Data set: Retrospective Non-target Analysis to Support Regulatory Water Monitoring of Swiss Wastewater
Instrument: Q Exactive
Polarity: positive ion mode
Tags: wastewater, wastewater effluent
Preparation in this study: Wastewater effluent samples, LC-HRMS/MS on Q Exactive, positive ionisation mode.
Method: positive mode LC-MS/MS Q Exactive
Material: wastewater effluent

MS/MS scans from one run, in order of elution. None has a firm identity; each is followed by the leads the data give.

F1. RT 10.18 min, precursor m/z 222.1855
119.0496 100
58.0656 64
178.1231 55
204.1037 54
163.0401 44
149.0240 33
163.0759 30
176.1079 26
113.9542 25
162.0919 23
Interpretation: Ion C14H24NO+, likely [M+H]+ of C14H23NO; structure open.

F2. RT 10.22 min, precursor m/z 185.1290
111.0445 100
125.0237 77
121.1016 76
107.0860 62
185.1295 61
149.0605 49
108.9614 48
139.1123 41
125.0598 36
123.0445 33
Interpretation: Ion formula probably C9H17N2O2+. This spectrum alone may not be enough to confirm it.

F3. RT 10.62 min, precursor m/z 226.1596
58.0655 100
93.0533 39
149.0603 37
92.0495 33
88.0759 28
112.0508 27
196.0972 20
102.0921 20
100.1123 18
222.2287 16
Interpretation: Small ions: 92.0495 C6H6N+.

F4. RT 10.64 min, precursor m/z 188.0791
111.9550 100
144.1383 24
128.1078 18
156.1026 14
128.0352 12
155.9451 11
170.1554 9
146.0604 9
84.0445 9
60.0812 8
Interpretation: Small ions: 84.0445 C4H6NO+.

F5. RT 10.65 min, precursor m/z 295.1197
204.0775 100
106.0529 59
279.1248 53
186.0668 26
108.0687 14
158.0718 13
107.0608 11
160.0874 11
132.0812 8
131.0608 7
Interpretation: Ion formula probably C16H15N4O2+.
Peak formulas, by exact mass: 106.0529: C6H6N2+•; 107.0608: C6H7N2+ loss of C10H8N2O2; 108.0687: C6H8N2+•; 131.0608: C8H7N2+ loss of C8H8N2O2; 132.0812: C9H10N+ loss of C7H5N3O2; 158.0718: C9H8N3+ loss of C7H7NO2; 160.0874: C9H10N3+ loss of C7H5NO2; 186.0668: C10H8N3O+ loss of C6H7NO; 204.0775: C10H10N3O2+ loss of C6H5N

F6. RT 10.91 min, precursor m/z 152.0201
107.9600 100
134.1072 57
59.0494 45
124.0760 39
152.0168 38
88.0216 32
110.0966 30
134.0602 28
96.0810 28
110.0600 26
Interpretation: Not annotated.

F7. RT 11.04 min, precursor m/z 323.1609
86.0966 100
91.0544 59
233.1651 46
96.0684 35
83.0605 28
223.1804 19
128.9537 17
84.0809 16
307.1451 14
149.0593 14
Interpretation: Ion C16H23N2O5+, likely [M+H]+ of C16H22N2O5; structure open.
Peak formulas, by exact mass: 83.0605: C4H7N2+; 84.0809: C5H10N+; 86.0966: C5H12N+; 91.0544: C7H7+; 149.0593: C9H9O2+ loss of C7H14N2O3; 223.1804: C13H23N2O+ loss of C3O4; 233.1651: C14H21N2O+ loss of C2H2O4

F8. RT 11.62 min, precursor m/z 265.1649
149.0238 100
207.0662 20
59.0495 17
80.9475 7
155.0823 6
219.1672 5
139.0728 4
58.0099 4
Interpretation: Small ions: 155.0823 C7H11N2O2+, 59.0495 C3H7O+.

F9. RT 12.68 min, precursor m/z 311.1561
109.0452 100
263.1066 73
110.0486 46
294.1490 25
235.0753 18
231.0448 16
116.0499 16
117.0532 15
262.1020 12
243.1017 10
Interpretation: Likely N-desmethyl-citalopram, CNCCCC1(c2ccc(F)cc2)OCc2cc(C#N)ccc21 (C19H19FN2O, [M+H]+).
Ranked candidates for C19H19FN2O [M+H]+: N-desmethyl-citalopram, CNCCCC1(c2ccc(F)cc2)OCc2cc(C#N)ccc21 (0.80); something else (0.20)
Peak formulas, by exact mass: 109.0452: C7H6F+ fluorobenzyl; 116.0499: C8H6N+ loss of C11H14FNO

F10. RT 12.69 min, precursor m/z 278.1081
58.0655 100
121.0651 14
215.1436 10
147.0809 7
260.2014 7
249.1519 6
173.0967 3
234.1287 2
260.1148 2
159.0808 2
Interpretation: Small ions: 58.0655 C3H8N+.

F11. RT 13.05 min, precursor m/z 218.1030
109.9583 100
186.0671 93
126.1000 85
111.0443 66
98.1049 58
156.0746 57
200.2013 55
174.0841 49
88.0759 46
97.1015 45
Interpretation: Small ions: 111.0443 C6H7O2+, 88.0759 C4H10NO+.

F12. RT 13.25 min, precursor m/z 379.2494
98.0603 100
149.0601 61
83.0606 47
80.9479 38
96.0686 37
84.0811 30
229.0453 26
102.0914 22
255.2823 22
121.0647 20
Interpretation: Small ions: 102.0914 C5H12NO+, 98.0603 C5H8NO+, 84.0811 C5H10N+, 83.0606 C4H7N2+. Commonly read as 84.0811 (lysine or pipecolate immonium), though other structures fit.

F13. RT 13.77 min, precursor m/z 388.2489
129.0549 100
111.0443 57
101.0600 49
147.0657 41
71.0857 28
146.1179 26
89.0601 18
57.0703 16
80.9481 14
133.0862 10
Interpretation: Small ions: 147.0657 C6H11O4+, 146.1179 C7H16NO2+, 133.0862 C6H13O3+, 129.0549 C6H9O3+, 111.0443 C6H7O2+, 101.0600 C5H9O2+, 89.0601 C4H9O2+, 71.0857 C5H11+, 57.0703 C4H9+. Commonly read as 89.0601 (polyethylene glycol unit), though other structures fit.

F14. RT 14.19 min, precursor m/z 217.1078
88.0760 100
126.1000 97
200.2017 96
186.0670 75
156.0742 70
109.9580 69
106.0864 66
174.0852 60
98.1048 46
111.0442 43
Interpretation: Small ions: 111.0442 C6H7O2+, 106.0864 C4H12NO2+, 88.0760 C4H10NO+.

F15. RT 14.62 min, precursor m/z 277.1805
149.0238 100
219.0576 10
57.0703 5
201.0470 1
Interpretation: Ion C17H25O3+, likely [M+H]+ of C17H24O3; structure open.
Peak formulas, by exact mass: 57.0703: C4H9+; 149.0238: C8H5O3+ loss of C9H20

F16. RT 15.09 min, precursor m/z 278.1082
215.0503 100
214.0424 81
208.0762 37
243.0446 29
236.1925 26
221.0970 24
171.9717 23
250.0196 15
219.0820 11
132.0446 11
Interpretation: Unknown.

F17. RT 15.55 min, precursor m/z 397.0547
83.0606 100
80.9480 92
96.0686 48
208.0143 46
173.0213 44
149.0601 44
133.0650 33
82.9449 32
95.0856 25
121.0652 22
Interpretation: Tentatively Fluopyram, O=C(NCCc1ncc(C(F)(F)F)cc1Cl)c1ccccc1C(F)(F)F (C16H11ClF6N2O, [M+H]+). Likely class: Benzene and substituted derivatives.
Ranked candidates for C16H11ClF6N2O [M+H]+: Fluopyram, O=C(NCCc1ncc(C(F)(F)F)cc1Cl)c1ccccc1C(F)(F)F (0.69); something else (0.31)
Peak formulas, by exact mass: 83.0606: C4H7N2+; 95.0856: C7H11+; 121.0652: C8H9O+; 133.0650: C9H9O+; 173.0213: C8H4F3O+; 208.0143: C8H6ClF3N+ loss of C8H6F3NO

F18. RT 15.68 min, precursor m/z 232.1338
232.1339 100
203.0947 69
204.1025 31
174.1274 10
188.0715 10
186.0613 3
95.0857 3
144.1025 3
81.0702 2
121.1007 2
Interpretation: Likely 7-Diethylamino-4-methylcoumarin, CCN(CC)c1ccc2c(C)cc(=O)oc2c1 (C14H17NO2, [M+H]+). Likely class: Coumarins and derivatives.
Ranked candidates for C14H17NO2 [M+H]+: 7-Diethylamino-4-methylcoumarin, CCN(CC)c1ccc2c(C)cc(=O)oc2c1 (0.84); something else (0.16)
Peak formulas, by exact mass: 95.0857: C7H11+ loss of C7H7NO2; 144.1025: C7H14NO2+ loss of C7H4; 174.1274: C12H16N+ loss of C2H2O2; 188.0715: C11H10NO2+ loss of C3H8; 203.0947: C12H13NO2+•; 204.1025: C12H14NO2+ loss of C2H4; 232.1339: precursor

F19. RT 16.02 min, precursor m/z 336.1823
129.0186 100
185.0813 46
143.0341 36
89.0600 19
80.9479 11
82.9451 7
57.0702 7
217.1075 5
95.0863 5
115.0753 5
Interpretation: Ranked ion formulas (unconfirmed): C18H26NO5+, score 0.38. Small ions: 143.0341 C6H7O4+, 129.0186 C5H5O4+, 115.0753 C6H11O2+, 89.0600 C4H9O2+, 57.0702 C4H9+. Commonly read as 89.0600 (polyethylene glycol unit), though other structures fit.

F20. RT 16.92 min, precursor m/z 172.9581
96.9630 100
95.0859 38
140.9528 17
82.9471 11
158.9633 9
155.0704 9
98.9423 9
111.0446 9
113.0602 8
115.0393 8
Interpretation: Not annotated.

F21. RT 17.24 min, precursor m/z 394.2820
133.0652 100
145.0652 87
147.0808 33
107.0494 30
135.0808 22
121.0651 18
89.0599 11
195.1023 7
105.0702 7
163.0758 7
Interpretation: Ranked ion formulas (unconfirmed): C19H40NO7+, score 0.16. Small ions: 135.0808 C9H11O+, 121.0651 C8H9O+, 107.0494 C7H7O+, 105.0702 C8H9+, 89.0599 C4H9O2+.

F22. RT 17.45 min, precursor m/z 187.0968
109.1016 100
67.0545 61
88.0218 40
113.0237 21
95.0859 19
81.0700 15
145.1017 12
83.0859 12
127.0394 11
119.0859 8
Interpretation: Ion C9H15O4+, likely [M+H]+ of C9H14O4; structure open.
Peak formulas, by exact mass: 67.0545: C5H7+ loss of C4H8O4; 81.0700: C6H9+ loss of C3H6O4; 83.0859: C6H11+ loss of C3H4O4; 95.0859: C7H11+ loss of C2H4O4; 109.1016: C8H13+ loss of CH2O4; 113.0237: C5H5O3+ loss of C4H10O; 127.0394: C6H7O3+ loss of C3H8O
